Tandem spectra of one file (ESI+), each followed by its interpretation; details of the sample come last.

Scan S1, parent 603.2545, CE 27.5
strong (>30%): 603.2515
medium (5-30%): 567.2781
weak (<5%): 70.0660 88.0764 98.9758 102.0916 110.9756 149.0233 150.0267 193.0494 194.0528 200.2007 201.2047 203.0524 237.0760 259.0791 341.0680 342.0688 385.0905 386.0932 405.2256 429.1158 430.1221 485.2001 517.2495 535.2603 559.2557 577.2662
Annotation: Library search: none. No formula scored well. Neutral losses: HCl to 567.2781. By mass alone: 102.0916 C5H12NO+.

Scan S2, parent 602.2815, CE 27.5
strong (>30%): 107.0496 [C7H7O+] 273.1487 [C17H21O3+] 291.1594 [C17H23O4+]
medium (5-30%): 73.0293 [C3H5O2+] 81.0708 [C6H9+] 85.0292 [C4H5O2+] 95.0860 [C7H11+] 97.0290 [C5H5O2+] 121.0287 [C7H5O2+] 121.0649 [C8H9O+] 133.0648 [C9H9O+] 133.1014 [C10H13+] 145.0650 [C10H9O+] 157.0651 [C11H9O+] 159.0806 [C11H11O+] 161.0599 [C10H9O2+] 171.0805 [C12H11O+] 227.1432 [C16H19O+]
weak (<5%): 57.0344 [C3H5O+] 67.0551 [C5H7+] 69.0344 79.0549 [C6H7+] 91.0545 [C7H7+] 115.0394 149.0595 [C9H9O2+] 237.1274 [C17H17O+] 255.1376 [C17H19O2+] 274.1521
Annotation: Likely formula C28H40O13 ([M+NH4]+, ion C28H44NO13+). (p = 0.81).

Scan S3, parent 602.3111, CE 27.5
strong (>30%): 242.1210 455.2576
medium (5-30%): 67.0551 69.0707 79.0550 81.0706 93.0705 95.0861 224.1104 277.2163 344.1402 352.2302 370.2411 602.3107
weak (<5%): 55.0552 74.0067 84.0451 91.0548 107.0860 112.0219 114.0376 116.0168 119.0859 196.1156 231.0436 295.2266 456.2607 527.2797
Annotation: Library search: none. No formula scored well. By mass alone: 95.0861 C7H11+, 93.0705 C7H9+.

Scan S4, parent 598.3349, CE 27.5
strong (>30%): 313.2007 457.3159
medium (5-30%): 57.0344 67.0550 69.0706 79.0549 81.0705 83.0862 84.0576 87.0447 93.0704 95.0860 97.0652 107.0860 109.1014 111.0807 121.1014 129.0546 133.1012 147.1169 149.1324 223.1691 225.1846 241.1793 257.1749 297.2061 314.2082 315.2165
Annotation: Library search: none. No formula scored well. Neutral losses: C2H8NO4P to 457.3159. By mass alone: 149.1324 C11H17+, 147.1169 C11H15+, 133.1012 C10H13+, 129.0546 C6H9O3+, 121.1014 C9H13+, 111.0807 C7H11O+, 109.1014 C8H13+, 107.0860 C8H11+, 97.0652 C6H9O+, 95.0860 C7H11+, 93.0704 C7H9+, 87.0447 C4H7O2+, 83.0862 C6H11+, 81.0705 C6H9+, 79.0549 C6H7+.

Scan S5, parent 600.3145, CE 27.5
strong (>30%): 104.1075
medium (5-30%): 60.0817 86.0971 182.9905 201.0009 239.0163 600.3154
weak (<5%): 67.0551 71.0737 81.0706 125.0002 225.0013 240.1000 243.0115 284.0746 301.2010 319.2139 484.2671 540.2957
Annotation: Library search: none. Ranked ion formulas (unconfirmed): C31H47NNaO9+ (75% of fragment height). By mass alone: 104.1075 C5H14NO+.

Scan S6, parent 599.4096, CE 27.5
strong (>30%): 119.0858 [C9H11+] 165.0912 [C10H13O2+] 221.1537 [C14H21O2+] 599.4089 [C40H55O4+ precursor]
medium (5-30%): 79.0549 [C6H7+] 81.0705 [C6H9+] 91.0548 [C7H7+] 93.0705 [C7H9+] 95.0861 [C7H11+] 105.0703 [C8H9+] 107.0859 [C8H11+] 121.1015 [C9H13+] 123.0805 [C8H11O+] 131.0858 [C10H11+] 133.1013 [C10H13+] 135.0803 [C9H11O+] 137.0962 [C9H13O+] 143.0857 [C11H11+] 145.1013 [C11H13+] 147.0805 [C10H11O+] 151.0758 [C9H11O2+] 157.1012 [C12H13+] 171.1171 [C13H15+] 183.1169 [C14H15+] 203.1432 [C14H19O+] 247.1694 [C16H23O2+] 303.2005 507.3463 [C33H47O4+]
Annotation: Ion formula probably C40H55O4+. (p = 0.81).

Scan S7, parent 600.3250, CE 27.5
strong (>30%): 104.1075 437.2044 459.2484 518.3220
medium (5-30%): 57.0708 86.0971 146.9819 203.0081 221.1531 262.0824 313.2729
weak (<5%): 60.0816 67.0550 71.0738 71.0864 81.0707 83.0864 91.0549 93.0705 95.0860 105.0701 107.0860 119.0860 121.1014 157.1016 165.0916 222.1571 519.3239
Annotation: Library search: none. No formula scored well. By mass alone: 104.1075 C5H14NO+, 86.0971 C5H12N+.

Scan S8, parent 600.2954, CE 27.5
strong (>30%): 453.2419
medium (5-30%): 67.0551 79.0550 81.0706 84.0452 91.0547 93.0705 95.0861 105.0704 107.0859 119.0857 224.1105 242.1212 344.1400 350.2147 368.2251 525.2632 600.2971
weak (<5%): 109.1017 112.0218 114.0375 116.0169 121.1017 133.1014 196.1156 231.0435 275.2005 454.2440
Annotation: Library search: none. Ranked ion formulas (unconfirmed): C28H46N3O9S+ (82% of fragment height). By mass alone: 119.0857 C9H11+, 107.0859 C8H11+, 105.0704 C8H9+, 95.0861 C7H11+, 93.0705 C7H9+, 91.0547 C7H7+.

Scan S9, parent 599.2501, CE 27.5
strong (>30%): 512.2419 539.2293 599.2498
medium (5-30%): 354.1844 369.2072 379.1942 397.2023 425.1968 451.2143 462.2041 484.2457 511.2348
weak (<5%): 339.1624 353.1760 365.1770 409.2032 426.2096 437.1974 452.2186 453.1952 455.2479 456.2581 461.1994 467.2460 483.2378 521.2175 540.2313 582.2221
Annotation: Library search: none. Ranked ion formulas (unconfirmed): C27H44NaO11S+ (97% of fragment height). Neutral losses: C2H4O2 to 539.2293.

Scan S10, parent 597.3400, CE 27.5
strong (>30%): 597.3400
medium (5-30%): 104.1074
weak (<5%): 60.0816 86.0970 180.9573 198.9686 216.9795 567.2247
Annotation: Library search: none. No formula scored well. By mass alone: 104.1074 C5H14NO+, 86.0970 C5H12N+.

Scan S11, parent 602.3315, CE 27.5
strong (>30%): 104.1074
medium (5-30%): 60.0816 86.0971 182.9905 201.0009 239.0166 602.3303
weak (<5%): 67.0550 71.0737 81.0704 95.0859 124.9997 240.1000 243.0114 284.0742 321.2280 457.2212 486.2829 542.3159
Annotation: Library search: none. Ranked ion formulas (unconfirmed): C31H49NNaO9+ (83% of fragment height). By mass alone: 104.1074 C5H14NO+, 86.0971 C5H12N+.

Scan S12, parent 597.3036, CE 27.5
strong (>30%): 337.2735 [C21H37O3+]
medium (5-30%): 55.0551 [C4H7+] 57.0344 [C3H5O+] 67.0550 [C5H7+] 69.0706 [C5H9+] 79.0549 [C6H7+] 81.0706 [C6H9+] 83.0862 [C6H11+] 91.0547 [C7H7+] 93.0705 [C7H9+] 95.0860 [C7H11+] 98.9846 [H4O4P+] 109.1016 [C8H13+]
weak (<5%): 57.0707 81.0341 97.1015 105.0704 [C8H9+] 107.0860 109.0285 119.0858 121.1014 123.1167 133.1013 155.0104 261.0368 263.2368 301.2001 338.2783
Annotation: Tentatively the lipid LPI 18:2 (C27H49O12P, [M+H]+). (p = 0.59).

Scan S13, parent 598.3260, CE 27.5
strong (>30%): 67.0551 [C5H7+] 81.0706 [C6H9+] 95.0861 [C7H11+] 109.1016 [C8H13+] 245.2265 [C18H29+] 263.2372 [C18H31O+] 337.2737 [C21H37O3+]
medium (5-30%): 55.0551 [C4H7+] 57.0707 [C4H9+] 69.0707 [C5H9+] 79.0550 [C6H7+] 83.0861 [C6H11+] 91.0549 [C7H7+] 93.0705 [C7H9+] 97.1018 [C7H13+] 105.0701 [C8H9+] 107.0859 [C8H11+] 119.0859 [C9H11+] 121.1014 [C9H13+] 123.1173 [C9H15+] 133.1014 [C10H13+] 135.1170 [C10H15+] 137.1326 [C10H17+] 149.1322 [C11H17+] 161.1325 [C12H17+] 165.1640 [C12H21+] 175.1483 [C13H19+] 339.2894 [C21H39O3+]
Annotation: Tentatively the lipid SQMG 18:2 (C27H48O11S, [M+NH4]+). (p = 0.57).

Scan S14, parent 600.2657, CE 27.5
strong (>30%): 149.0599 [C9H9O2+] 167.0704 [C9H11O3+] 209.0809 [C11H13O4+]
medium (5-30%): 91.0548 [C7H7+] 93.0341 [C6H5O+] 95.0497 [C6H7O+] 103.0547 [C8H7+] 106.0418 [C7H6O+•] 121.0650 [C8H9O+] 125.0600 [C7H9O2+] 153.0913 [C9H13O2+] 161.0595 [C10H9O2+] 177.0547 [C10H9O3+] 181.0862 [C10H13O3+] 184.0749 193.0860 [C11H13O3+] 211.0962 [C11H15O4+]
weak (<5%): 70.0657 75.0448 86.0974 93.0705 97.0651 107.0497 133.0651 134.0368 137.0593 [C8H9O2+] 148.0516 387.1444
Annotation: Likely formula C28H38O13 ([M+NH4]+, ion C28H42NO13+). (p = 0.82).
Structure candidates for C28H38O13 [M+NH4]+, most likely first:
COc1cc(C=CCO)cc(OC)c1OC(C)C(O)c1cc(OC)c(OC2OC(CO)C(O)C(O)C2O)c(OC)c1 0.20
COc1cc(C(OC2OC(CO)C(O)C(O)C2O)C2Cc3c(cc(OC)c(O)c3OC)CC2CO)cc(OC)c1O 0.03
something else 0.77

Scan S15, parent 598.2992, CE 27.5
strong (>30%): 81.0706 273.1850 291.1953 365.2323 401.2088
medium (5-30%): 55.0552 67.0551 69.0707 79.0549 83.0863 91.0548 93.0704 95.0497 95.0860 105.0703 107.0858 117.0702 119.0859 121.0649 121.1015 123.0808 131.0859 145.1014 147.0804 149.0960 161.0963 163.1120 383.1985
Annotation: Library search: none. Ranked ion formulas (unconfirmed): C26H49NO12P+ (80% of fragment height); C31H45NNaO9+ (75% of fragment height). By mass alone: 163.1120 C11H15O+, 149.0960 C10H13O+, 145.1014 C11H13+, 131.0859 C10H11+, 123.0808 C8H11O+, 121.1015 C9H13+, 121.0649 C8H9O+, 119.0859 C9H11+, 117.0702 C9H9+, 107.0858 C8H11+, 105.0703 C8H9+, 95.0860 C7H11+, 95.0497 C6H7O+, 93.0704 C7H9+, 91.0548 C7H7+.

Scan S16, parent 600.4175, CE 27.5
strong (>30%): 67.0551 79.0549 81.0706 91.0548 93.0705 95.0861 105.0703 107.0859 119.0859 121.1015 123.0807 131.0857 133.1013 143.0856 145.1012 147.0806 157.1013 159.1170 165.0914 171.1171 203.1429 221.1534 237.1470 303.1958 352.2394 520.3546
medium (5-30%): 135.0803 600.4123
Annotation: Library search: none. Ranked ion formulas (unconfirmed): C36H59NO4P+ (96% of fragment height). By mass alone: 171.1171 C13H15+, 165.0914 C10H13O2+, 159.1170 C12H15+, 157.1013 C12H13+, 145.1012 C11H13+, 143.0856 C11H11+, 135.0803 C9H11O+, 133.1013 C10H13+, 131.0857 C10H11+, 123.0807 C8H11O+, 121.1015 C9H13+, 119.0859 C9H11+, 107.0859 C8H11+, 105.0703 C8H9+, 95.0861 C7H11+, 93.0705 C7H9+, 91.0548 C7H7+, 79.0549 C6H7+.

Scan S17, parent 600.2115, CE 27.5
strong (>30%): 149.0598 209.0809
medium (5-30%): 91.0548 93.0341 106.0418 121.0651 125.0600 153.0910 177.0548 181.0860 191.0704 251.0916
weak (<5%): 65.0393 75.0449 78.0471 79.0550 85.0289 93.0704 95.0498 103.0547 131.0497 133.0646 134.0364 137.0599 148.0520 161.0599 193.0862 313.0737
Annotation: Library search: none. Ranked ion formulas (unconfirmed): C27H38NO12S+ (97% of fragment height); C21H39NNaO17+ (97% of fragment height). By mass alone: 125.0600 C7H9O2+, 121.0651 C8H9O+, 93.0341 C6H5O+, 91.0548 C7H7+.

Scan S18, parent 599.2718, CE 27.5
strong (>30%): 120.0810 [C8H10N+] 145.0284 [C9H5O2+] 177.0547 [C10H9O3+] 279.1703 [C15H23N2O3+]
medium (5-30%): 86.0970 [C5H12N+] 102.0554 [C4H8NO2+] 117.0338 [C8H5O+] 146.0600 [C9H8NO+] 174.0554 [C10H8NO2+] 321.1082 [C15H17N2O6+]
weak (<5%): 70.0659 89.0391 93.0705 103.0548 [C8H7+] 103.1232 148.0604 149.0598 275.1030 303.0972
Annotation: Ion formula probably C30H39N4O9+. (p = 0.61).
Structure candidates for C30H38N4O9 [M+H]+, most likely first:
CCC(C)C(NC(=O)C(Cc1ccccc1)NC(=O)C(CC(C(=O)O)C(=O)O)NC(=O)C(N)Cc1ccccc1)C(=O)O (in silico) 0.11
CCC(C)C(NC(=O)C(N)Cc1ccccc1)C(=O)NC(Cc1ccccc1)C(=O)NC(CC(C(=O)O)C(=O)O)C(=O)O (in silico) 0.03
something else 0.86

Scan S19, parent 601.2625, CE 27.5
strong (>30%): 601.2643 [C30H42NaO11+ precursor]
weak (<5%): 67.0549 [C5H7+] 81.0707 [C6H9+] 85.0292 [C4H5O2+] 98.9760 105.0186 [C3H5O4+] 127.0396 [C6H7O3+] 131.0015 185.0431 [C6H10NaO5+] 191.0239 255.0901 331.1006 [C12H20NaO9+] 365.1646 473.2036 [C22H33O11+] 541.2625 583.2490
Annotation: Ion formula probably C30H42NaO11+. (p = 0.80).
Structure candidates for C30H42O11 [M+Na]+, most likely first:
Hellebrigenin glucoside, CC12CCC3C(CCC4(O)CC(OC5OC(CO)C(O)C(O)C5O)CCC34C=O)C1(O)CCC2c1ccc(=O)oc1 0.36
something else 0.64

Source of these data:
Species named by the depositors: Sagittaria trifolia
Acquired on: Q Exactive
Dataset: Reference metabolome of Sagittaria trifolia, several tissues, redundant spectra removed
